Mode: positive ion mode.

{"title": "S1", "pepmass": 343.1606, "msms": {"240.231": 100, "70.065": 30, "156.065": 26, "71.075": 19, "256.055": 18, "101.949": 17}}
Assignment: Best ion formula, uncertain: C14H23N4O6+. A better scan would help confirm this. Some main peaks are unassigned, so the spectrum may be mixed. Observed at 3.1 min. CE 35.

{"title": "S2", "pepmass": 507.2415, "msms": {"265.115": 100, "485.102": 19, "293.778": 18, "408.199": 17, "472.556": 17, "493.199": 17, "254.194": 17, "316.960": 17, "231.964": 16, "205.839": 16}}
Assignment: Best ion formula, uncertain: C22H36N4NaO8+. A better scan would help confirm this. Some main peaks are unassigned, so the spectrum may be mixed. Observed at 3.1 min. CE 35.

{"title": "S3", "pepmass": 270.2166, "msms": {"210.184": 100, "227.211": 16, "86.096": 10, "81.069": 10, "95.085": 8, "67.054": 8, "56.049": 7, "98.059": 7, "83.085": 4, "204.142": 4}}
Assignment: Ion C14H28N3O2+, likely [M+H]+ of C14H27N3O2; structure open. The spectrum may be mixed. Observed at 3.2 min. CE 35.
Peaks:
56.049 C3H6N+
67.054 C5H7+
81.069 C6H9+ loss of C8H19N3O2
83.085 C6H11+ loss of C8H17N3O2
86.096 C5H12N+ loss of C9H16N2O2
95.085 C7H11+ loss of C7H17N3O2
98.059 C5H8NO+ loss of C9H20N2O
210.184 C13H24NO+ loss of CH4N2O
227.211 C13H27N2O+ loss of HNCO

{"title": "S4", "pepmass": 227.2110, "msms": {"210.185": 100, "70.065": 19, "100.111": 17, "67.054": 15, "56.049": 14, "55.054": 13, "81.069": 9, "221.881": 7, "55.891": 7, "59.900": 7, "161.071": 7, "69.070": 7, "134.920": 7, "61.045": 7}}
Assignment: Best ion formula, uncertain: C13H27N2O+. A better scan would help confirm this. Observed at 3.2 min. CE 35.
Peaks:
55.054 C4H7+ loss of C9H20N2O
56.049 C3H6N+ loss of C10H21NO
67.054 C5H7+ loss of C8H20N2O
69.070 C5H9+ loss of C8H18N2O
70.065 C4H8N+ loss of C9H19NO
81.069 C6H9+ loss of C7H18N2O
100.111 C6H14N+ loss of C7H13NO
210.185 C13H24NO+ loss of NH3

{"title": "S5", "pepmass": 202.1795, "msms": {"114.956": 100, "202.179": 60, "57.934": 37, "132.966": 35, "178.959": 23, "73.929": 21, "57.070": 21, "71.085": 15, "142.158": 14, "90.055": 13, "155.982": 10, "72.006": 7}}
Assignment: Best ion formula, uncertain: C11H24NO2+. The spectrum may be mixed. Observed at 3.2 min. CE 35.

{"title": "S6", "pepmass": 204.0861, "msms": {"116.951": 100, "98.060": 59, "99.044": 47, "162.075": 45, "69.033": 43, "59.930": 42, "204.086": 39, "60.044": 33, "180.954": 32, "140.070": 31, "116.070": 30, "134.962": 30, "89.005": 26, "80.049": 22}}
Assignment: Best ion formula, uncertain: C8H14NO5+. Observed at 3.3 min. CE 35.
Structure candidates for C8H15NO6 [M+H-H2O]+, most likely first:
CC(=O)NC(CC(O)C(O)CO)C(=O)O (in silico) (0.10)
other (0.90)
Peaks:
60.044 C2H6NO+ loss of C6H8O4
69.033 C4H5O+ loss of C4H9NO4
80.049 C5H6N+ loss of C3H8O5
98.060 C5H8NO+ loss of C3H6O4
99.044 C5H7O2+ loss of C3H7NO3
116.070 C5H10NO2+ loss of C3H4O3
140.070 C7H10NO2+ loss of CH2O2 + H2O
162.075 C6H12NO4+ loss of C2H2O
204.086 C8H14NO5+ (precursor)

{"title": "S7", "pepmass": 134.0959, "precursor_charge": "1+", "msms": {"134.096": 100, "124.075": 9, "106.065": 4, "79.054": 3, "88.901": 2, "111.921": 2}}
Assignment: The ion is C9H12N+. Possibly formed in the source. Observed at 3.3 min. CE 35.

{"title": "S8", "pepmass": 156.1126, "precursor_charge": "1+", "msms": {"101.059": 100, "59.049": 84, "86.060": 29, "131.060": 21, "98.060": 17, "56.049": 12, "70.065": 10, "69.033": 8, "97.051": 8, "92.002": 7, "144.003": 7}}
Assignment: Best ion formula, uncertain: C7H14N3O+. Observed at 3.3 min. CE 35.
Peaks:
56.049 C3H6N+ loss of C4H8N2O
59.049 C3H7O+ loss of C4H7N3
69.033 C4H5O+ loss of C3H9N3
70.065 C4H8N+ loss of C3H6N2O
86.060 C4H8NO+ loss of C3H6N2
98.060 C5H8NO+ loss of C2H6N2

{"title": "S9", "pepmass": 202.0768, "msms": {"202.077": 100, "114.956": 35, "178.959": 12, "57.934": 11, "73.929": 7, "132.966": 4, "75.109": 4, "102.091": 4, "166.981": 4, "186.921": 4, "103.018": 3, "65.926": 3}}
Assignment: Reads as inorganic or metal-containing ion. The spectrum may be mixed. Observed at 3.4 min. CE 35.

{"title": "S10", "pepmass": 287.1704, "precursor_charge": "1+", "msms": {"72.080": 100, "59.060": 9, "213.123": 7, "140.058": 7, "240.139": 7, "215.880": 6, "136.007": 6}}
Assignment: Best ion formula, uncertain: C12H23N4O4+. Observed at 3.4 min. CE 35.
Peaks:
59.060 C2H7N2+
72.080 C4H10N+
213.123 C10H17N2O3+ loss of C2H6N2O

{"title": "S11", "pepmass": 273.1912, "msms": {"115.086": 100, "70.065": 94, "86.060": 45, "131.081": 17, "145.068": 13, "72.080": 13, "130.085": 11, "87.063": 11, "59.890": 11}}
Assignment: Best ion formula, uncertain: C12H25N4O3+. Observed at 3.4 min. CE 35.
Peaks:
70.065 C4H8N+
72.080 C4H10N+
86.060 C4H8NO+ loss of C8H17N3O2
115.086 C5H11N2O+ loss of C7H14N2O2
131.081 C5H11N2O2+ loss of C7H14N2O

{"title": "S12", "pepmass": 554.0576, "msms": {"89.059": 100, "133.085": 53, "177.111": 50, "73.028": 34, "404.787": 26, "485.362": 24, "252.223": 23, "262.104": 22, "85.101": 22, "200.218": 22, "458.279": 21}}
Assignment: Formula candidates: C16H21NNaO19+ (score 0.20, explains 62%). The spectrum may be mixed. Observed at 3.5 min. CE 35.

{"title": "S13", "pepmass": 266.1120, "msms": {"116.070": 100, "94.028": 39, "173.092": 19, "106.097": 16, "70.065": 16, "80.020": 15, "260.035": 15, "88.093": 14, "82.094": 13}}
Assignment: Ion C12H16N3O4+, likely [M+H]+ of C12H15N3O4; structure open. Class: Carboxylic acids and derivatives. A better scan would help confirm this. Observed at 3.5 min. CE 35.
Structure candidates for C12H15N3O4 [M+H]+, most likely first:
O=C(NCC(=O)N1CCCC1C(=O)O)c1ccc[nH]1 (in silico) (0.19)
other (0.81)
Peaks:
70.065 C4H8N+ loss of C8H8N2O4
94.028 C5H4NO+ loss of C7H12N2O3
116.070 C5H10NO2+ loss of C7H6N2O2
173.092 C7H13N2O3+ loss of C5H3NO

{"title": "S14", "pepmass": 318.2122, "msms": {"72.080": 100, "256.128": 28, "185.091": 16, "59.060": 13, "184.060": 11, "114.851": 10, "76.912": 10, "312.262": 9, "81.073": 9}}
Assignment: Not annotated. Observed at 3.6 min. CE 35.

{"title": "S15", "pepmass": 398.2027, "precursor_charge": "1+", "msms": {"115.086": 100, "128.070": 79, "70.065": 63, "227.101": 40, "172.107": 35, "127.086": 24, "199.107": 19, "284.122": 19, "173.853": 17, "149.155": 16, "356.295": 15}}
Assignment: No annotation. Observed at 3.6 min. CE 35.

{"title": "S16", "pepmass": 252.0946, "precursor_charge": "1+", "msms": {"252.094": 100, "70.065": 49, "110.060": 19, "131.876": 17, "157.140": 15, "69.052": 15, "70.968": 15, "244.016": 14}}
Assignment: The ion is C9H15N3NaO4+. Another ion of the same compound would help confirm this. Observed at 3.7 min. CE 35.

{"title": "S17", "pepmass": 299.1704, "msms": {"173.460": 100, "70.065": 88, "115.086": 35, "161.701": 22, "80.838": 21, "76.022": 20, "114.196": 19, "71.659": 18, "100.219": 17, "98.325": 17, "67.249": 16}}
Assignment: Best ion formula, uncertain: C13H23N4O4+. Some main peaks are unassigned, so the spectrum may be mixed. Observed at 3.7 min. CE 35.

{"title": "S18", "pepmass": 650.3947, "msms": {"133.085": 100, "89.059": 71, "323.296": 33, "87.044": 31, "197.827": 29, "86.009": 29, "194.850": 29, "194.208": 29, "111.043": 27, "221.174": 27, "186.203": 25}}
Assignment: [M+NH4]+ of C28H56O15; best candidate, uncertain: COC(=O)CCOCCOCCOCCOCCOCCOCCOCCOCCOCCOCCOCCOCCO. A better scan would help confirm this. Observed at 3.7 min. CE 35.
Structure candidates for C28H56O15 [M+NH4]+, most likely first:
COC(=O)CCOCCOCCOCCOCCOCCOCCOCCOCCOCCOCCOCCOCCO (0.54)
other (0.46)
Peaks:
87.044 C4H7O2+
89.059 C4H9O2+
111.043 C6H7O2+
133.085 C6H13O3+
221.174 C11H25O4+

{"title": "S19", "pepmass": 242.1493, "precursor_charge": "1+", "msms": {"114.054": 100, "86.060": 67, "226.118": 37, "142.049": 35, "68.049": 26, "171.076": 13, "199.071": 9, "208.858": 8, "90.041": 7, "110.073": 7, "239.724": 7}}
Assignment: Best ion formula, uncertain: C11H20N3O3+. Observed at 3.9 min. CE 35.
Peaks:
68.049 C4H6N+ loss of C7H14N2O3
86.060 C4H8NO+ loss of C7H12N2O2
114.054 C5H8NO2+ loss of C6H12N2O
142.049 C6H8NO3+ loss of C5H12N2
171.076 C7H11N2O3+ loss of C4H9N
226.118 C10H16N3O3+ loss of CH4

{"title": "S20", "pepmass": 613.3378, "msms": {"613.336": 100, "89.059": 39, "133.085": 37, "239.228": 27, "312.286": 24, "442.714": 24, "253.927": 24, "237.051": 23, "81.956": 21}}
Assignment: [M+Na]+ of C26H54O14, probably HO-PEG13-OH, OCCOCCOCCOCCOCCOCCOCCOCCOCCOCCOCCOCCOCCO. Observed at 3.9 min. CE 35.

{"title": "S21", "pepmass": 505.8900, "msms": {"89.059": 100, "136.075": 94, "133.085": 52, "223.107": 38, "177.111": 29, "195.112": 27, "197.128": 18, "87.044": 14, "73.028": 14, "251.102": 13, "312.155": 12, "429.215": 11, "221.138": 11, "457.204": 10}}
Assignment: Not annotated. The spectrum may be mixed. Observed at 3.9 min. CE 35.

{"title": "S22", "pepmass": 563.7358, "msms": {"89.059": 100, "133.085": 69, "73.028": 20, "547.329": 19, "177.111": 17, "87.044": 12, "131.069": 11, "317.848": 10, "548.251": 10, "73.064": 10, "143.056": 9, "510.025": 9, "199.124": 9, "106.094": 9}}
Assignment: Unknown. The spectrum may be mixed. Observed at 3.9 min. CE 35.

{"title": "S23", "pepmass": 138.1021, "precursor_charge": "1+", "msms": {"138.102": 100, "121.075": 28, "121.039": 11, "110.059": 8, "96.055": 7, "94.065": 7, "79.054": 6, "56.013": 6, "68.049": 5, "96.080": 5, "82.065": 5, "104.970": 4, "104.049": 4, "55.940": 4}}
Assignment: Ion C7H12N3+, likely [M+H]+ of C7H11N3; structure open. Observed at 3.9 min. CE 35.
Peaks:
68.049 C4H6N+ loss of C3H6N2
79.054 C6H7+ loss of CH5N3
82.065 C5H8N+ loss of C2H4N2
94.065 C6H8N+ loss of CH4N2
96.055 C4H6N3+ loss of C3H6
96.080 C6H10N+ loss of CH2N2
121.075 C7H9N2+ loss of NH3
138.102 C7H12N3+ (precursor)

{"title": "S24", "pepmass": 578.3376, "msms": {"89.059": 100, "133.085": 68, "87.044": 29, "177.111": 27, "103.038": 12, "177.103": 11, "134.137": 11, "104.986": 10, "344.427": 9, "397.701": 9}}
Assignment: Best ion formula, uncertain: C24H52NO14+. Observed at 3.9 min. CE 35.
Peaks:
87.044 C4H7O2+
89.059 C4H9O2+
103.038 C4H7O3+
133.085 C6H13O3+
177.111 C8H17O4+

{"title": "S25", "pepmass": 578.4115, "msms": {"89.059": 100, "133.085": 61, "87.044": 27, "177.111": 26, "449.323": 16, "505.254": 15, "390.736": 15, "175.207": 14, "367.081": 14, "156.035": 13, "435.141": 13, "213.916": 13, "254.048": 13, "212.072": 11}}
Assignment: No annotation. The spectrum may be mixed. Observed at 4.1 min. CE 35.

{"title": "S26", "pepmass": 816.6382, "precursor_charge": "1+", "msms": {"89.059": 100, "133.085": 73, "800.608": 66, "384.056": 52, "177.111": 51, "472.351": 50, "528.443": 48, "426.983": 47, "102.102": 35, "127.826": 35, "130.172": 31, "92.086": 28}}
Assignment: [M+NH4]+ of C42H86O13; a weak lead is CCCCCCCCCCCCCCCCCCOCCOCCOCCOCCOCCOCCOCCOCCOCCOCCOCCOCCO or something close to it. Observed at 4.1 min. CE 35.

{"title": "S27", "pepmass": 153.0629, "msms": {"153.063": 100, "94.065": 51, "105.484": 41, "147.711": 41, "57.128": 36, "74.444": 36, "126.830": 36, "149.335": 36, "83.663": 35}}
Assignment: The ion is C5H10N2NaO2+. Another ion of the same compound would help confirm this. Some main peaks are unassigned, so the spectrum may be mixed. Observed at 4.1 min. CE 35.

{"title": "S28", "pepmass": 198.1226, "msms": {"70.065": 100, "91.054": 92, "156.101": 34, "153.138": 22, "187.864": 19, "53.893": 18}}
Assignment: Best ion formula, uncertain: C9H16N3O2+. Observed at 4.1 min. CE 35.
Peaks:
70.065 C4H8N+ loss of C5H8N2O2
91.054 C7H7+ loss of C2H9N3O2
156.101 C8H14NO2+ loss of CH2N2

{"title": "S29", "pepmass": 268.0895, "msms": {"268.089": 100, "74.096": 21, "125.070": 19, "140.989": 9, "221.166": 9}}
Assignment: Ion C9H15N3NaO5+, likely [M+Na]+ of C9H15N3O5; structure open. Class: Carboxylic acids and derivatives. Another ion of the same compound would help confirm this. Observed at 4.1 min. CE 35.
Peaks:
74.096 C4H12N+ loss of C5H3N2NaO5
125.070 C6H9N2O+ loss of C3H6NNaO4
140.989 C2H2N2NaO4+ loss of C7H13NO
268.089 C9H15N3NaO5+ (precursor)

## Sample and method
Organism: Homo sapiens
Instrument: Obitrap ID-X Tribrid
Study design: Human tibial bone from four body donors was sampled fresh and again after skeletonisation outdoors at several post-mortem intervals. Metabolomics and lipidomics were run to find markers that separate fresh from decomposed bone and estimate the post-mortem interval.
This injection: decomposition stage: Skeletonised; time: 834 days post-mortem; method: HILIC, positive ESI, metabolomics; clinical group: deceased body donor; material: tibial bone
Title: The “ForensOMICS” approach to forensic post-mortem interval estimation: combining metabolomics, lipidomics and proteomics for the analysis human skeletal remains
